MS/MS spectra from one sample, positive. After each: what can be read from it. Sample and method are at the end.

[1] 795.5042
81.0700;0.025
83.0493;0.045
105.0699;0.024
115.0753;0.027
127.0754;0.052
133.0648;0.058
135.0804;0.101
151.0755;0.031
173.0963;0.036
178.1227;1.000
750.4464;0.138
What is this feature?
Low-mass fragments fit 127.0754 C7H11O2+. Observed at 309 s.

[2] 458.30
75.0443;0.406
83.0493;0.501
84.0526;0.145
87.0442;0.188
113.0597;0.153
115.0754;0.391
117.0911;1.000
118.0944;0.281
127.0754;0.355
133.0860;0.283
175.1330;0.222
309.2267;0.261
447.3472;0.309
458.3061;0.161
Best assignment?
Low-mass fragments fit 133.0860 C6H13O3+, 127.0754 C7H11O2+, 117.0911 C6H13O2+, 115.0754 C6H11O2+, 113.0597 C6H9O2+, 87.0442 C4H7O2+, 83.0493 C5H7O+, 75.0443 C3H7O2+. Often a marker: 133.0860 (polyethylene glycol unit); isomers are possible. Observed at 310 s.

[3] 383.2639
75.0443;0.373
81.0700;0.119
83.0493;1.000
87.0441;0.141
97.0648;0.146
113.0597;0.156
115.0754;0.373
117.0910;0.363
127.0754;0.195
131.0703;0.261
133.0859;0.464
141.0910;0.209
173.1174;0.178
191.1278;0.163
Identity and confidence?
Low-mass fragments fit 173.1174 C9H17O3+, 131.0703 C6H11O3+, 127.0754 C7H11O2+, 115.0754 C6H11O2+, 113.0597 C6H9O2+, 97.0648 C6H9O+, 87.0441 C4H7O2+, 83.0493 C5H7O+, 81.0700 C6H9+, 75.0443 C3H7O2+. Observed at 311 s.

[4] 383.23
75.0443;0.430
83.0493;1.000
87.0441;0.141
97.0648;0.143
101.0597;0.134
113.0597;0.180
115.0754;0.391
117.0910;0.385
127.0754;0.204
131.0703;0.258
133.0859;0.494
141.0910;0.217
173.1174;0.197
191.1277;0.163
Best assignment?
Low-mass fragments fit 131.0703 C6H11O3+, 115.0754 C6H11O2+, 97.0648 C6H9O+, 87.0441 C4H7O2+, 83.0493 C5H7O+, 75.0443 C3H7O2+. Observed at 311 s.

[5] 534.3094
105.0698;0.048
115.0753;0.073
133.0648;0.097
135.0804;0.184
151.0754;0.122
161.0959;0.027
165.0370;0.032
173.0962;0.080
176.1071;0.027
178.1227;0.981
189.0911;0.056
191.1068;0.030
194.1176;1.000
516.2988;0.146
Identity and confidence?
Unknown. Observed at 313 s.

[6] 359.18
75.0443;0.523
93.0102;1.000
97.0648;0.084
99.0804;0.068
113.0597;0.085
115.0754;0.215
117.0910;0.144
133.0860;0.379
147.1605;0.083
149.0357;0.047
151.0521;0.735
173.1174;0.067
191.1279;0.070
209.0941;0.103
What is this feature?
Low-mass fragments fit 173.1174 C9H17O3+, 147.1605 C6H19N4+, 133.0860 C6H13O3+, 117.0910 C6H13O2+, 115.0754 C6H11O2+, 113.0597 C6H9O2+, 97.0648 C6H9O+, 75.0443 C3H7O2+. Often a marker: 133.0860 (polyethylene glycol unit); isomers are possible. Observed at 315 s.

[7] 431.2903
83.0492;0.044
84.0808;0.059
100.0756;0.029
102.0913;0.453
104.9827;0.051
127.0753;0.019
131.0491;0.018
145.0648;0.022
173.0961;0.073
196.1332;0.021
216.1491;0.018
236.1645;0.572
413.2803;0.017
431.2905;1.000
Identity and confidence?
Low-mass fragments fit 84.0808 C5H10N+, 83.0492 C5H7O+. Observed at 317 s.

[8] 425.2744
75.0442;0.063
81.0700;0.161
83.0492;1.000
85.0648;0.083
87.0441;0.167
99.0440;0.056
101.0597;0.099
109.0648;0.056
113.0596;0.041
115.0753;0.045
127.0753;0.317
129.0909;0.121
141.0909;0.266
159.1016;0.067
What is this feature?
Low-mass fragments fit 87.0441 C4H7O2+, 85.0648 C5H9O+, 83.0492 C5H7O+, 81.0700 C6H9+, 75.0442 C3H7O2+. Observed at 317 s.

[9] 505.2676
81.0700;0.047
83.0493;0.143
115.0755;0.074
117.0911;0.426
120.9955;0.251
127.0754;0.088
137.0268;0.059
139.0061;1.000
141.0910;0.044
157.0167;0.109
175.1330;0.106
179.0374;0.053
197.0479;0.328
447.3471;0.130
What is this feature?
Low-mass fragments fit 127.0754 C7H11O2+, 117.0911 C6H13O2+, 115.0755 C6H11O2+, 83.0493 C5H7O+. Observed at 322 s.

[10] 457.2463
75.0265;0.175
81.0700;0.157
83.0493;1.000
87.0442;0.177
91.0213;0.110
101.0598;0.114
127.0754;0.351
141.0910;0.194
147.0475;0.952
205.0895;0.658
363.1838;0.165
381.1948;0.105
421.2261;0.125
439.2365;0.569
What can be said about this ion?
Low-mass fragments fit 127.0754 C7H11O2+, 101.0598 C5H9O2+, 87.0442 C4H7O2+, 83.0493 C5H7O+, 81.0700 C6H9+. Observed at 323 s.

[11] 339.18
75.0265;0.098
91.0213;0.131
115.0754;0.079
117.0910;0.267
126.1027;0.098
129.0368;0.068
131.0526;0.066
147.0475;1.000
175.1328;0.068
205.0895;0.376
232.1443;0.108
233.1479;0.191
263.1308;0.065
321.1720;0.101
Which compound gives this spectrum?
Low-mass fragments fit 126.1027 C6H12N3+, 117.0910 C6H13O2+. Observed at 326 s.

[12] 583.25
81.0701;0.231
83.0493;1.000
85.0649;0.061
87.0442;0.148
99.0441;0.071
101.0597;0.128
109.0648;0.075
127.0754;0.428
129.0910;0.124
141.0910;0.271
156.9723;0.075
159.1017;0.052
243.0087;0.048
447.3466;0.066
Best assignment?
Low-mass fragments fit 159.1017 C8H15O3+, 141.0910 C8H13O2+, 129.0910 C7H13O2+, 127.0754 C7H11O2+, 109.0648 C7H9O+, 101.0597 C5H9O2+, 99.0441 C5H7O2+, 87.0442 C4H7O2+, 85.0649 C5H9O+, 83.0493 C5H7O+, 81.0701 C6H9+. Observed at 329 s.

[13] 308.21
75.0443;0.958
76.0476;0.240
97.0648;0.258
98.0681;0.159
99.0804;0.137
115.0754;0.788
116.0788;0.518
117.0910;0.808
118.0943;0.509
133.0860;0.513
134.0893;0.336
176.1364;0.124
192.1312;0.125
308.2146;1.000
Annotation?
Low-mass fragments fit 117.0910 C6H13O2+, 115.0754 C6H11O2+, 97.0648 C6H9O+, 75.0443 C3H7O2+. Observed at 333 s.

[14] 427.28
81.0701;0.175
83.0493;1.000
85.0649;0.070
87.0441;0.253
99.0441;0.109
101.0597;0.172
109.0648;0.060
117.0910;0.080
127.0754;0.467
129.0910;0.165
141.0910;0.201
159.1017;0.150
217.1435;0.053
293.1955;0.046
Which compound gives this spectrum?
Low-mass fragments fit 159.1017 C8H15O3+, 127.0754 C7H11O2+, 109.0648 C7H9O+, 101.0597 C5H9O2+, 99.0441 C5H7O2+, 87.0441 C4H7O2+, 85.0649 C5H9O+, 83.0493 C5H7O+, 81.0701 C6H9+. Observed at 336 s.

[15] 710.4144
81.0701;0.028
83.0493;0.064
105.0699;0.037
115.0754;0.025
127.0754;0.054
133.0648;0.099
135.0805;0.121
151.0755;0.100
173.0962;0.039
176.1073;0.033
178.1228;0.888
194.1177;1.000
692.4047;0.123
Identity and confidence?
Low-mass fragments fit 135.0805 C9H11O+, 127.0754 C7H11O2+, 83.0493 C5H7O+. Observed at 337 s.

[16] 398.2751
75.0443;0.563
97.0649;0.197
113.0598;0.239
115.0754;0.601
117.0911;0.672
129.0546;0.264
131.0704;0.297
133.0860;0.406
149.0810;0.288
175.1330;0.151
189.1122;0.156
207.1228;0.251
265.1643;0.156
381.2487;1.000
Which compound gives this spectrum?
Low-mass fragments fit 133.0860 C6H13O3+, 131.0704 C6H11O3+, 117.0911 C6H13O2+, 115.0754 C6H11O2+, 113.0598 C6H9O2+, 97.0649 C6H9O+, 75.0443 C3H7O2+. Often a marker: 133.0860 (polyethylene glycol unit); isomers are possible. Observed at 339 s.

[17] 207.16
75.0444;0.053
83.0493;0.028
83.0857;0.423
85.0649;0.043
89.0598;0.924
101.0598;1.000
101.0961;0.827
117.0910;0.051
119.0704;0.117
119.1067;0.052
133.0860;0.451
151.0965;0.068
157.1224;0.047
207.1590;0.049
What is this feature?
Low-mass fragments fit 133.0860 C6H13O3+, 119.1067 C6H15O2+, 119.0704 C5H11O3+, 101.0961 C6H13O+, 89.0598 C4H9O2+, 75.0444 C3H7O2+. Often a marker: 133.0860 (polyethylene glycol unit), 89.0598 (polyethylene glycol unit); isomers are possible. Observed at 341 s.

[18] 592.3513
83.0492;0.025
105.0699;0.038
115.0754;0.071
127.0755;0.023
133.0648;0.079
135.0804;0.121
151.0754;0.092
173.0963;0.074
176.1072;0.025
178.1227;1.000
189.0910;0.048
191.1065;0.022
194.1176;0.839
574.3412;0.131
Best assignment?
Low-mass fragments fit 115.0754 C6H11O2+. Observed at 347 s.

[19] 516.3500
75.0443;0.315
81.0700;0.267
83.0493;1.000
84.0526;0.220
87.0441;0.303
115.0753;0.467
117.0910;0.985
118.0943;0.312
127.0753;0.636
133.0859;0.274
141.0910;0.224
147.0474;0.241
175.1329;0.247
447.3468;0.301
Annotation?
Low-mass fragments fit 87.0441 C4H7O2+, 83.0493 C5H7O+, 81.0700 C6H9+, 75.0443 C3H7O2+. Observed at 348 s.

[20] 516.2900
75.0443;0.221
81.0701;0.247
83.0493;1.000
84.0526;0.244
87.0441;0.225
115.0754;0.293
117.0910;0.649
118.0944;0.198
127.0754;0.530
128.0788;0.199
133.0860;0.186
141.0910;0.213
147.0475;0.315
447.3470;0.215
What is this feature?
Low-mass fragments fit 141.0910 C8H13O2+, 133.0860 C6H13O3+, 127.0754 C7H11O2+, 117.0910 C6H13O2+, 115.0754 C6H11O2+, 87.0441 C4H7O2+, 83.0493 C5H7O+, 81.0701 C6H9+, 75.0443 C3H7O2+. Often a marker: 133.0860 (polyethylene glycol unit); isomers are possible. Observed at 349 s.

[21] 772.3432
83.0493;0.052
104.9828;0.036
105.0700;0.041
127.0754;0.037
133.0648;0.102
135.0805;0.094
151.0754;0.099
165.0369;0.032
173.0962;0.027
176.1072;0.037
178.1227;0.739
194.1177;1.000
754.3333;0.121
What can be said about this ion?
Low-mass fragments fit 83.0493 C5H7O+. Observed at 355 s.

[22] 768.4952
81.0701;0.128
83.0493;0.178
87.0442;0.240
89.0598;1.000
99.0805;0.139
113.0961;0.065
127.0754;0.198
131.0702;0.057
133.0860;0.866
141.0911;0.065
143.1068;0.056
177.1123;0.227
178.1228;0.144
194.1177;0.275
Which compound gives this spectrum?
Low-mass fragments fit 143.1068 C8H15O2+, 141.0911 C8H13O2+, 133.0860 C6H13O3+, 127.0754 C7H11O2+, 113.0961 C7H13O+, 99.0805 C6H11O+, 89.0598 C4H9O2+, 87.0442 C4H7O2+, 83.0493 C5H7O+, 81.0701 C6H9+. Often a marker: 133.0860 (polyethylene glycol unit), 89.0598 (polyethylene glycol unit); isomers are possible. Observed at 355 s.

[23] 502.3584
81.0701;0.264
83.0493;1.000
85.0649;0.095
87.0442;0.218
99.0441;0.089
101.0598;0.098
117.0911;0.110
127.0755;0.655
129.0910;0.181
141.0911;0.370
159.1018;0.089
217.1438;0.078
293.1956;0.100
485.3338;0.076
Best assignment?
Low-mass fragments fit 159.1018 C8H15O3+, 141.0911 C8H13O2+, 129.0910 C7H13O2+, 127.0755 C7H11O2+, 117.0911 C6H13O2+, 101.0598 C5H9O2+, 99.0441 C5H7O2+, 87.0442 C4H7O2+, 85.0649 C5H9O+, 83.0493 C5H7O+, 81.0701 C6H9+. Observed at 359 s.

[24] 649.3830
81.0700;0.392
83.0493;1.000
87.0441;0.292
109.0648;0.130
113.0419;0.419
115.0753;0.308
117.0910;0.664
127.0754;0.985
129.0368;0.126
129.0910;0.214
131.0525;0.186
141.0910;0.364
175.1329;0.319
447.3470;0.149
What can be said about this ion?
Low-mass fragments fit 109.0648 C7H9O+, 87.0441 C4H7O2+, 83.0493 C5H7O+, 81.0700 C6H9+. Observed at 359 s.

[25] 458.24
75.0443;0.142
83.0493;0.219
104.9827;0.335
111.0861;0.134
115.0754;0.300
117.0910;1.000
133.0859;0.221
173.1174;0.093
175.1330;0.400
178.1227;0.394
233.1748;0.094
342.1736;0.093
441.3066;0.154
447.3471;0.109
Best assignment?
Low-mass fragments fit 173.1174 C9H17O3+, 115.0754 C6H11O2+, 83.0493 C5H7O+, 75.0443 C3H7O2+. Observed at 360 s.

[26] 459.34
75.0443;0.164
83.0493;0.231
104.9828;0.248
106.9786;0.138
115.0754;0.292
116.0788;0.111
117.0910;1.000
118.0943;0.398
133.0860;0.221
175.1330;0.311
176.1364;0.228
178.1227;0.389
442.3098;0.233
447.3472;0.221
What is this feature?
Low-mass fragments fit 133.0860 C6H13O3+, 117.0910 C6H13O2+, 115.0754 C6H11O2+, 83.0493 C5H7O+, 75.0443 C3H7O2+. Often a marker: 133.0860 (polyethylene glycol unit); isomers are possible. Observed at 361 s.

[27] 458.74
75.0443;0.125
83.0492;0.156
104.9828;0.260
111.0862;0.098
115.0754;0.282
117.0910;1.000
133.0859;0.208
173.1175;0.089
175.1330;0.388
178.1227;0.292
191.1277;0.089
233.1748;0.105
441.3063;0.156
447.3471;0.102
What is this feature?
Low-mass fragments fit 173.1175 C9H17O3+, 117.0910 C6H13O2+, 115.0754 C6H11O2+, 83.0492 C5H7O+, 75.0443 C3H7O2+. Observed at 361 s.

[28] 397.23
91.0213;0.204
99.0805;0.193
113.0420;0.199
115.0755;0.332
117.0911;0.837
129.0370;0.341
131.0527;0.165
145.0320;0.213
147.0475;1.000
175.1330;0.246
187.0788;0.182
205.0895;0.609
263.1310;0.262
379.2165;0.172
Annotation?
Low-mass fragments fit 117.0911 C6H13O2+, 115.0755 C6H11O2+, 99.0805 C6H11O+. Observed at 362 s.

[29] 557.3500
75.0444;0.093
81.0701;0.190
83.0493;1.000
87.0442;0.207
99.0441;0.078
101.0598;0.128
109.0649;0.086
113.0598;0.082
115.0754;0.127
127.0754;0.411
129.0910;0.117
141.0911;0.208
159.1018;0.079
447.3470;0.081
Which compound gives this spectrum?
Low-mass fragments fit 159.1018 C8H15O3+, 141.0911 C8H13O2+, 129.0910 C7H13O2+, 127.0754 C7H11O2+, 115.0754 C6H11O2+, 113.0598 C6H9O2+, 109.0649 C7H9O+, 101.0598 C5H9O2+, 99.0441 C5H7O2+, 87.0442 C4H7O2+, 83.0493 C5H7O+, 81.0701 C6H9+, 75.0444 C3H7O2+. Observed at 362 s.

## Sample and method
Source given for the study: environmental samples
MS platform: Q Exactive
Preparation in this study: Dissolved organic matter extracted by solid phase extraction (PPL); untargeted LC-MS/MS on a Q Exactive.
Extract: solid phase extraction PPL
Material: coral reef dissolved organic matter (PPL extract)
Setting: coral reef incubation experiment
Data set: Coral reef DOM - REACTOME Hawaii 2017
Keywords: Coral, Incubation, Marine DOM
MassIVE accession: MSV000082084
